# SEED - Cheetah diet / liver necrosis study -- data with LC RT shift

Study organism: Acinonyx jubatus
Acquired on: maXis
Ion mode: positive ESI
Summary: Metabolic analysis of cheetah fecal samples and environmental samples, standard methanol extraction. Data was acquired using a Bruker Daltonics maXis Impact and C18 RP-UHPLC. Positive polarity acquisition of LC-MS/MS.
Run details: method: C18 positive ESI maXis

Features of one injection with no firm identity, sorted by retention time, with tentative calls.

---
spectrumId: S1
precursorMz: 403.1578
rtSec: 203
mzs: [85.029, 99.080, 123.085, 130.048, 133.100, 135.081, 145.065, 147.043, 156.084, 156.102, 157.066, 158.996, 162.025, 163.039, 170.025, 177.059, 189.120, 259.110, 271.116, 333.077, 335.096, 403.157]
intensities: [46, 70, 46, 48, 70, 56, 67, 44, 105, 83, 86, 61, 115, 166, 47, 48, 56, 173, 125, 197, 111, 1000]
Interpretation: Neutral losses: C5H8 to 335.096, C5H8O4 to 271.116. Fragments with one fitting formula: 156.102 C8H14NO2+, 135.081 C9H11O+, 133.100 C10H13+, 85.029 C4H5O2+.

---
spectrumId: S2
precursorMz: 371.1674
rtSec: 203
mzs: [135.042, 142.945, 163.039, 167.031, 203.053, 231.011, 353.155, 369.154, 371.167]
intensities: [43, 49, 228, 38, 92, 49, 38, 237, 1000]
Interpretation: Ion formula probably C16H28NaO8+. (p = 0.66).
Fragment ions: 371.167 C16H28NaO8+ (precursor); 231.011 C6H8NaO8+ (loss of C10H20); 203.053 C6H12NaO6+ (loss of C10H16O2); 167.031 C6H8NaO4+; 163.039 C9H7O3+; 135.042 C6H8NaO2+

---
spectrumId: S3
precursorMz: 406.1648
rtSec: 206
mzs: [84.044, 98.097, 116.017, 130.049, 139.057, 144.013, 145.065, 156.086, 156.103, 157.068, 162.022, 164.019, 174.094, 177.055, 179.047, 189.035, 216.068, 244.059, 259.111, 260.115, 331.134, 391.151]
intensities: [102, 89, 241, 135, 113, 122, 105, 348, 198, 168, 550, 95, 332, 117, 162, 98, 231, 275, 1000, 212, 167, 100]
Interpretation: Ion C16H28N3O7S+, likely [M+H]+ of C16H27N3O7S; structure open. Class: Carboxylic acids and derivatives. (p = 0.89).
Structure candidates for C16H27N3O7S [M+H]+, most likely first: CCCC(CC=O)SCC(NC(=O)CCC(N)C(=O)O)C(=O)NCC(=O)O, p=37%; something else, p=63%
Fragment ions: 331.134 C14H23N2O5S+ (loss of C2H5NO2); 259.111 C11H19N2O3S+ (loss of C5H9NO4); 244.059 C5H14N3O6S+ (loss of C11H14O); 177.055 C10H9O3+; 174.094 C8H16NOS+; 164.019 C4H6NO6+; 162.022 C5H8NO3S+; 157.068 C8H13OS+; 156.103 C8H14NO2+; 145.065 C10H9O+; 139.057 C8H11S+; 116.017 C4H6NOS+; 98.097 C6H12N+; 84.044 C4H6NO+

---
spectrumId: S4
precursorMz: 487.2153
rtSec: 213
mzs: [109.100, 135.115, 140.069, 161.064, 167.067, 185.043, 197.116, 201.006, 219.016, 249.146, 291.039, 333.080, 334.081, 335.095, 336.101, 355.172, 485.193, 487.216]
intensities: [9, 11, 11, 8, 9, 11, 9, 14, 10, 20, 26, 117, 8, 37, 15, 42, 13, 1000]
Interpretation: Ion C21H36NaO11+, likely [M+Na]+ of C21H36O11; structure open. (p = 0.87).
Structure candidates for C21H36O11 [M+Na]+, most likely first: C=CC(C)(CCC=C(C)CO)OC1OC(COC2OCC(O)C(O)C2O)C(O)C(O)C1O, p=29%; C=CC(C)(O)CCC=C(C)COC1OC(COC2OCC(O)C(O)C2O)C(O)C(O)C1O, p=4%; something else, p=67%
Fragment ions: 487.216 C21H36NaO11+ (precursor); 355.172 C16H28NaO7+ (loss of C5H8O4); 335.095 C11H20NaO10+ (loss of C10H16O); 333.080 C11H18NaO10+ (loss of C10H18O); 249.146 C13H22NaO3+; 197.116 C9H18NaO3+; 185.043 C6H10NaO5+; 109.100 C8H13+

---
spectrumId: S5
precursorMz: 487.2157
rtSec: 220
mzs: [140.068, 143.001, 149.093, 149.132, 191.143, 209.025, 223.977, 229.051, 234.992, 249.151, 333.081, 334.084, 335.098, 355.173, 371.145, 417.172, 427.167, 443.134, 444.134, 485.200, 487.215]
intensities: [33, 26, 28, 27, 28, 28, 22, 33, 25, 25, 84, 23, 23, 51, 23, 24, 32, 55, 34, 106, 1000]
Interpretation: Ion formula probably C21H36NaO11+.

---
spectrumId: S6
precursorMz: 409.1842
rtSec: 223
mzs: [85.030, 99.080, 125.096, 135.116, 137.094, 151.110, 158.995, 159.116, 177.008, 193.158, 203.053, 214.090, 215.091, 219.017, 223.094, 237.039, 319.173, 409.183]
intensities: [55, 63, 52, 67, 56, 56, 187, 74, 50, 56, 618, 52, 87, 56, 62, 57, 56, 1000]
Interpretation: Ion C19H30NaO8+, likely [M+Na]+ of C19H30O8; structure open. This scan alone may not settle the call. (p = 0.70).
Fragment ions: 409.183 C19H30NaO8+ (precursor); 223.094 C10H16NaO4+ (loss of C9H14O4); 215.091 C10H15O5+ (loss of C9H15NaO3); 203.053 C6H12NaO6+; 193.158 C13H21O+; 151.110 C8H16NaO+; 137.094 C7H14NaO+; 125.096 C8H13O+; 99.080 C6H11O+

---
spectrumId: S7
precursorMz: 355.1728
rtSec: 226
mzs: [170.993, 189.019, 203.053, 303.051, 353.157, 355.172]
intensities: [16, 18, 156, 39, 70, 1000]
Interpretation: Ion C16H28NaO7+, likely [M+Na]+ of C16H28O7; structure open. (p = 0.74).
Structure candidates for C16H28O7 [M+Na]+, most likely first: CC(C)C1(OC2OC(CO)C(O)C(O)C2O)CC=C(CO)CC1, p=12%; 6Z-8-Hydroxygeraniol 8-O-glucoside, CC(=CCCC(C)=CCOC1OC(CO)C(O)C(O)C1O)CO, p=4%; p-Menth-1-ene-4,6-diol 4-glucoside, CC1=CCC(OC2OC(CO)C(O)C(O)C2O)(C(C)C)CC1O, p=4%; something else, p=80%
Fragment ions: 355.172 C16H28NaO7+ (precursor); 203.053 C6H12NaO6+ (loss of C10H16O)

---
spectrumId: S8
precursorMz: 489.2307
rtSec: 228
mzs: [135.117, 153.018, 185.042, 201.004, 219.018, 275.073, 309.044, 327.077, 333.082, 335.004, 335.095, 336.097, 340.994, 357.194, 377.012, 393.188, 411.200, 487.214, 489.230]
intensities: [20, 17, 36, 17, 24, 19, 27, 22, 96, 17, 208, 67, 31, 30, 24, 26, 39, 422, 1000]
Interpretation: Ion C21H38NaO11+, likely [M+Na]+ of C21H38O11; structure open.
